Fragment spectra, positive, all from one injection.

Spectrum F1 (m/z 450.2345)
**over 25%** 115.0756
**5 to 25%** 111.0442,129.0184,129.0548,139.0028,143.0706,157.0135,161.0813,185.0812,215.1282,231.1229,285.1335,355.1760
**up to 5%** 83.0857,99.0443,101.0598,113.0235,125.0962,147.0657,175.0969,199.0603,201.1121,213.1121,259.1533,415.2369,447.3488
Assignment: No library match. No confident formula. Fragments with one fitting formula: 157.0135 C6H5O5+, 129.0184 C5H5O4+, 115.0756 C6H11O2+. Observed at 525 s.

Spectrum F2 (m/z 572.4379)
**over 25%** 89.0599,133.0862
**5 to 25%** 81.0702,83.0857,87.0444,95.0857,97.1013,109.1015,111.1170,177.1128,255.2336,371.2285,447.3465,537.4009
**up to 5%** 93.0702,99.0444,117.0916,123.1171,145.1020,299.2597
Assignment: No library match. No confident formula. Fragments with one fitting formula: 133.0862 C6H13O3+, 97.1013 C7H13+, 89.0599 C4H9O2+. Observed at 542 s.

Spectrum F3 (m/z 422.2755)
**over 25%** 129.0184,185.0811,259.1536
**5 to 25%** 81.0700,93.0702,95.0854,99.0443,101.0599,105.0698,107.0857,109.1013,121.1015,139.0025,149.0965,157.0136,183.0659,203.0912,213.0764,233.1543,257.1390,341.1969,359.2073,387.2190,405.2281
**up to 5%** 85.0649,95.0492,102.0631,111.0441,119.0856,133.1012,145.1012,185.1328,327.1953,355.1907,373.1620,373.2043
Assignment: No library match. No confident formula. Fragments with one fitting formula: 157.0136 C6H5O5+, 129.0184 C5H5O4+, 101.0599 C5H9O2+. Observed at 564 s.

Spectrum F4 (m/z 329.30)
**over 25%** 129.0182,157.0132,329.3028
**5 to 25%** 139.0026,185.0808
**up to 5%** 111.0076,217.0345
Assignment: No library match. No confident formula. Fragments with one fitting formula: 129.0182 C5H5O4+, 111.0076 C5H3O3+. Observed at 591 s.

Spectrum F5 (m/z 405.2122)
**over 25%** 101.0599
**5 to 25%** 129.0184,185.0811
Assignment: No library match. No confident formula. Fragments with one fitting formula: 129.0184 C5H5O4+, 101.0599 C5H9O2+. Observed at 602 s.

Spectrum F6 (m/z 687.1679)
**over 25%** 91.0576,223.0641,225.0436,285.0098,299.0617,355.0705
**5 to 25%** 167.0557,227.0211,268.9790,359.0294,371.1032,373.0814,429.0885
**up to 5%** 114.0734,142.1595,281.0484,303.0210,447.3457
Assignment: Reads as siloxane background ion. Observed at 676 s.

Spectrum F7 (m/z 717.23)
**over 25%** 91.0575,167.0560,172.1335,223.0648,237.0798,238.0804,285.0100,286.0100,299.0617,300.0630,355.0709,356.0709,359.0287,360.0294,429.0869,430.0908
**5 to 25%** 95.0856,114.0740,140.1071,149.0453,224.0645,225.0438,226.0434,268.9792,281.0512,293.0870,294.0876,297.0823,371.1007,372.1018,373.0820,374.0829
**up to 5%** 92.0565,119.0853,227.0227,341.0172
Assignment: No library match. No confident formula. Fragments with one fitting formula: 172.1335 C9H18NO2+, 140.1071 C8H14NO+, 95.0856 C7H11+. Observed at 699 s.

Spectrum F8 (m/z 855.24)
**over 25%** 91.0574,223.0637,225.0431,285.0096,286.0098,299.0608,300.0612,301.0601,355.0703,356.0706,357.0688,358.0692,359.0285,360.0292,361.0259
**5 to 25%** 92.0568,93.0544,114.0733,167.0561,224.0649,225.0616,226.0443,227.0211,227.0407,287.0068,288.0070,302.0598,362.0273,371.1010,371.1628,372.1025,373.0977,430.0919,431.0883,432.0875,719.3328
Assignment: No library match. No confident formula. Fragments with one fitting formula: 167.0561 C6H7N4O2+, 93.0544 C3H9O3+. Observed at 724 s.

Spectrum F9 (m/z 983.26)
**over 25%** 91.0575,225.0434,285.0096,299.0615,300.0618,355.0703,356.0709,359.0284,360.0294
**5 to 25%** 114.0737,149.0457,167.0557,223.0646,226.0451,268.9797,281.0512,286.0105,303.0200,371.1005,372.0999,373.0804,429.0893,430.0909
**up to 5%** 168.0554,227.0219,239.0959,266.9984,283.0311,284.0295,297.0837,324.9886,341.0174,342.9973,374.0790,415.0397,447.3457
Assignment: Reads as siloxane background ion. Observed at 733 s.

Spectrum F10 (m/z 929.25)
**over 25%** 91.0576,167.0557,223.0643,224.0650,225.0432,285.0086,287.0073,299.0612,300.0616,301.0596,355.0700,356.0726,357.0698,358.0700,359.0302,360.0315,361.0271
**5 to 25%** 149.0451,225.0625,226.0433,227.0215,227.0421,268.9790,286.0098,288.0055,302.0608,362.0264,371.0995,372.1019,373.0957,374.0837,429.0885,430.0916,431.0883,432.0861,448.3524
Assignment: Reads as siloxane background ion. Observed at 764 s.

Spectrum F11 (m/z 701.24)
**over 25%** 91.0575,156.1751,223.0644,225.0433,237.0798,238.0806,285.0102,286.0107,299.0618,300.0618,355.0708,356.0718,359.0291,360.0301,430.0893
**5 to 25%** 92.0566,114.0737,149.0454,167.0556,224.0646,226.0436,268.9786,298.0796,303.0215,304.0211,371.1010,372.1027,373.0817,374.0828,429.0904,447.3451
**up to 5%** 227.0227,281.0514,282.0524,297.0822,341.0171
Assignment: Reads as siloxane background ion. Observed at 765 s.

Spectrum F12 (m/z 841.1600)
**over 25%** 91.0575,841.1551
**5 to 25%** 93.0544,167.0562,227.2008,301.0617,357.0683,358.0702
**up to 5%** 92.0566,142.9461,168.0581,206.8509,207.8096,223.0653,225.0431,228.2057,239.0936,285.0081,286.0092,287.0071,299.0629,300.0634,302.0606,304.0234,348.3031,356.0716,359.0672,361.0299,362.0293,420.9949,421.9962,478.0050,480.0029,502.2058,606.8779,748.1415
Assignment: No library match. No confident formula. Fragments with one fitting formula: 167.0562 C6H7N4O2+, 93.0544 C3H9O3+. Observed at 766 s.

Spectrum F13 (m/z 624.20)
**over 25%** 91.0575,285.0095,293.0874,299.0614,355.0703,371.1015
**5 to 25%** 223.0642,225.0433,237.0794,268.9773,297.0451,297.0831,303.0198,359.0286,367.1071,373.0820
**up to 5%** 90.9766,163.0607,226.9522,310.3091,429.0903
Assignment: Reads as siloxane background ion. Observed at 782 s.

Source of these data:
Source given for the study: environmental samples
Instrument: Q Exactive
Study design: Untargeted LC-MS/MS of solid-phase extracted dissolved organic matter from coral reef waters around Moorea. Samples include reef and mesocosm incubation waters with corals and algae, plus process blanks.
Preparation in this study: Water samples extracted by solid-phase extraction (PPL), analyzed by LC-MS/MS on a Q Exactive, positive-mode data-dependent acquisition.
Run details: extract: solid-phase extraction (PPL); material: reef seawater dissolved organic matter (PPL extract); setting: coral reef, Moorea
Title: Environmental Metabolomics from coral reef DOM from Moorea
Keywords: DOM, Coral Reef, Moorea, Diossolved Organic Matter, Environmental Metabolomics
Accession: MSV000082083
